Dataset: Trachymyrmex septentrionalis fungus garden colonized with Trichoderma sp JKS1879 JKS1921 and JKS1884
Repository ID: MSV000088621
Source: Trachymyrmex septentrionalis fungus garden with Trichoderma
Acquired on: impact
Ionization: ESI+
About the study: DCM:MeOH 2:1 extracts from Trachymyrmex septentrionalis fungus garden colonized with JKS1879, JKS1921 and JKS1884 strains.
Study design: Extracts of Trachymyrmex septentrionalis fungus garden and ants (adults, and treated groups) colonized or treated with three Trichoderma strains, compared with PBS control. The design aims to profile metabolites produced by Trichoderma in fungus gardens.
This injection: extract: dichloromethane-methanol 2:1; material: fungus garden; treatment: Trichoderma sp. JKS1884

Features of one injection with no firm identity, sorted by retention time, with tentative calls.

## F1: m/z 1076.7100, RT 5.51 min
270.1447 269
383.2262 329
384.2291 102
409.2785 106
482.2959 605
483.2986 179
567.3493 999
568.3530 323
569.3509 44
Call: Ion formula probably C53H94N11O12+.

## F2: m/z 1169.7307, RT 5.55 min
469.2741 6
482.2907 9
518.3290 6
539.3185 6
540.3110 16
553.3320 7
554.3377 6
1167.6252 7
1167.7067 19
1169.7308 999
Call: Ion formula probably C56H98N12NaO13+. Another ion of the same compound would help confirm this.

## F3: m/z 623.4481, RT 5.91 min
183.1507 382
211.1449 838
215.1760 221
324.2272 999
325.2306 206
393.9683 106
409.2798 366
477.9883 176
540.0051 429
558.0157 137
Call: [M+H]+ of C32H58N6O6; a weak lead is CCC(C)C(NC(=O)C1CCCN1)C(=O)NC(CC(C)C)C(=O)NC(C)(C)C(=O)N1CCCC1C(=O)NC(CO)CC(C)C or something close to it.
Assigned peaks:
- m/z 183.1507 C10H19N2O+
- m/z 211.1449 C11H19N2O2+
- m/z 215.1760 C11H23N2O2+
- m/z 324.2272 C12H30N5O5+
- m/z 409.2798 C16H37N6O6+
Possible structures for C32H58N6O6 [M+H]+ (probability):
- CCC(C)C(NC(=O)C1CCCN1)C(=O)NC(CC(C)C)C(=O)NC(C)(C)C(=O)N1CCCC1C(=O)NC(CO)CC(C)C 20%
- other 80%

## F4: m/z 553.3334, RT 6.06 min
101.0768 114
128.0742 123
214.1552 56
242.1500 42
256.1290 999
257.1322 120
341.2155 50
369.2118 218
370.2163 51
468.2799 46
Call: Ion formula probably C26H45N6O7+. A better scan would help confirm this.
Assigned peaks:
- m/z 214.1552 C10H20N3O2+
- m/z 369.2118 C12H29N6O7+

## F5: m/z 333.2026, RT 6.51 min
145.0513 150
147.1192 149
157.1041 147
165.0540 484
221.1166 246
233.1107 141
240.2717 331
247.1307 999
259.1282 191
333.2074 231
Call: Not annotated.

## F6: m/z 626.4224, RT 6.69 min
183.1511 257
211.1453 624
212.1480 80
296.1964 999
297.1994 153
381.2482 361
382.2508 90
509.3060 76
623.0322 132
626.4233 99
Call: Ion formula probably C30H56N7O7+.
Assigned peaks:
- m/z 183.1511 C10H19N2O+
- m/z 211.1453 C11H19N2O2+
- m/z 381.2482 C14H33N6O6+
- m/z 626.4233 C30H56N7O7+ precursor
Possible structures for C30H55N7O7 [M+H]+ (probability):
- CC(C)CC(CO)NC(=O)C(CCC(N)=O)NC(=O)C(C)(C)NC(=O)C(C)(C)NC(=O)C(CC(C)C)NC(=O)C1CCCN1 (in silico) 10%
- other 90%

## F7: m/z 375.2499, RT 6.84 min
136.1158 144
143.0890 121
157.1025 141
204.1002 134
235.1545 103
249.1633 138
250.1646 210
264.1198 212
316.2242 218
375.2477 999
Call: By mass alone: 157.1025 C12H13+.

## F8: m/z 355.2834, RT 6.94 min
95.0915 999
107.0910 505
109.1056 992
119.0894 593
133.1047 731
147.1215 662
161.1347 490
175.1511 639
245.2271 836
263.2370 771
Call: No confident match or formula.

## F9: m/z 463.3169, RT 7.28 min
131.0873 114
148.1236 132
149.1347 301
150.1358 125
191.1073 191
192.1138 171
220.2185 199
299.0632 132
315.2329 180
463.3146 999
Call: By mass alone: 131.0873 C10H11+.

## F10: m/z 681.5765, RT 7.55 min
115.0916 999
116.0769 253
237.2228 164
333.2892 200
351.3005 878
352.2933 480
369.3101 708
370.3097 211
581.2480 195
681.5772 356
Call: No annotation.

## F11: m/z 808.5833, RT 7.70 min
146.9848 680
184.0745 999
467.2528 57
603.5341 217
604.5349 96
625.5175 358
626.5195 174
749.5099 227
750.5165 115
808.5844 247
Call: Ion formula probably C44H84NNaO8P+. Likely class: Glycerophospholipids. A better scan would help confirm this.
Assigned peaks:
- m/z 146.9848 C4H4O4P+
- m/z 467.2528 C23H41NaO6P+
- m/z 749.5099 C41H75NaO8P+
- m/z 750.5165 C41H76NaO8P+•
- m/z 808.5844 C44H84NNaO8P+ precursor

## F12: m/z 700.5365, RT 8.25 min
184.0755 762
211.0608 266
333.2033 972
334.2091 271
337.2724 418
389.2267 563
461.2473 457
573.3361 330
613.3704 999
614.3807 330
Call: Unassigned.

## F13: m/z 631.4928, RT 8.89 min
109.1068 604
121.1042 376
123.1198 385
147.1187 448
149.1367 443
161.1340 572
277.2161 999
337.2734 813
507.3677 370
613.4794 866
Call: Ion formula probably C39H67O6+.

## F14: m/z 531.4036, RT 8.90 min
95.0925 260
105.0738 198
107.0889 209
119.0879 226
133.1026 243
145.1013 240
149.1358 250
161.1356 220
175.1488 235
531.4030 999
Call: The ion is C33H55O5+.

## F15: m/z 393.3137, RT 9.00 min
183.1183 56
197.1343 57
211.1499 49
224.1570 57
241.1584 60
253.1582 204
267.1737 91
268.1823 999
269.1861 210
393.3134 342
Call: Ion formula probably C28H41O+. A better scan would help confirm this.
Assigned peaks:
- m/z 183.1183 C14H15+
- m/z 197.1343 C15H17+
- m/z 211.1499 C16H19+
- m/z 241.1584 C17H21O+
- m/z 253.1582 C18H21O+
- m/z 268.1823 C19H24O+•
- m/z 393.3134 C28H41O+ precursor
Possible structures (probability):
- Ergosta-4,6,8(14),22-tetraen-3-one, CC(C)C(C)C=CC(C)C1CCC2=C3C=CC4=CC(=O)CCC4(C)C3CCC21C as [M+H]+ 18%
- Ergosterol peroxide, CC(C)C(C)C=CC(C)C1CCC2C1(C)CCC1C23C=CC2(CC(O)CCC12C)OO3 as [M+H-2H2O]+ 15%
- other 67%

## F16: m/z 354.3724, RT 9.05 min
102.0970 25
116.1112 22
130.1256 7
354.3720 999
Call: Ion formula probably C23H48NO+. A better scan would help confirm this.

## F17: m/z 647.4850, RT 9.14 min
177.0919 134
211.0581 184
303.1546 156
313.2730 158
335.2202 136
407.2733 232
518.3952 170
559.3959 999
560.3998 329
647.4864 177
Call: Ion formula probably C37H68NaO7+.
Assigned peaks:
- m/z 177.0919 C11H13O2+
- m/z 211.0581 C8H12NaO5+
- m/z 313.2730 C19H37O3+
- m/z 335.2202 C18H32NaO4+
- m/z 559.3959 C32H56NaO6+
- m/z 647.4864 C37H68NaO7+ precursor

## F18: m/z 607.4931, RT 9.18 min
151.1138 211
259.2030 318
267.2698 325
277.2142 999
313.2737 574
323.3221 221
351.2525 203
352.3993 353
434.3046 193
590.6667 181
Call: The ion is C37H67O6+.

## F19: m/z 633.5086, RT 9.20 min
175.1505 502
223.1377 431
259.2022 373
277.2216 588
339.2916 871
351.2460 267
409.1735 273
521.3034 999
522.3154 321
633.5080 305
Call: No confident match or formula.

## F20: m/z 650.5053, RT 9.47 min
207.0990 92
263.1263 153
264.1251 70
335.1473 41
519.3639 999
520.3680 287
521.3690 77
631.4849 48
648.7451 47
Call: Ion formula probably C37H70NaO7+. The selected precursor is its M+1 isotope peak.

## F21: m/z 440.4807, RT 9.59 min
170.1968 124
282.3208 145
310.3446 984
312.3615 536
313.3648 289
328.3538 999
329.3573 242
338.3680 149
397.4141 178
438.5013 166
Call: Ion formula probably C29H62NO+. A better scan would help confirm this. Much of the strong signal is not assigned to this ion.

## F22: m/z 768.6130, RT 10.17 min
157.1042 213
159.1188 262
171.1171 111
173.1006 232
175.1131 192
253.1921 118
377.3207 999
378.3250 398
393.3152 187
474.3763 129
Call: Ion formula probably C48H82NO6+. A better scan would help confirm this.
Assigned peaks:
- m/z 159.1188 C12H15+
- m/z 171.1171 C13H15+
- m/z 175.1131 C12H15O+
- m/z 377.3207 C28H41+
- m/z 393.3152 C28H41O+
- m/z 474.3763 C30H50O4+•

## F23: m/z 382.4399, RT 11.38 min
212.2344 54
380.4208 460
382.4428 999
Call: Ion formula probably C26H56N+. A better scan would help confirm this.

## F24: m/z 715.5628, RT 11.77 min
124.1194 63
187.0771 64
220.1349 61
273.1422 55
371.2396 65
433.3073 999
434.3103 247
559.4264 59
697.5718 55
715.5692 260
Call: Ion formula probably C46H76NaO4+.
Assigned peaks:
- m/z 187.0771 C12H11O2+
- m/z 371.2396 C27H31O+
- m/z 433.3073 C28H42NaO2+
- m/z 715.5692 C46H76NaO4+ precursor

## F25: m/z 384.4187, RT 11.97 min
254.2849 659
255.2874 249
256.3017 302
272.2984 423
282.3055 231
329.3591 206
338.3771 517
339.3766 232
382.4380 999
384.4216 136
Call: Ion formula probably C25H54NO+.

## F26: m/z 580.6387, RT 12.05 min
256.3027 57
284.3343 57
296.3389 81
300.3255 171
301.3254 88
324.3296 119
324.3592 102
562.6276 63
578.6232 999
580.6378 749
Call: Ion formula probably C39H82NO+.
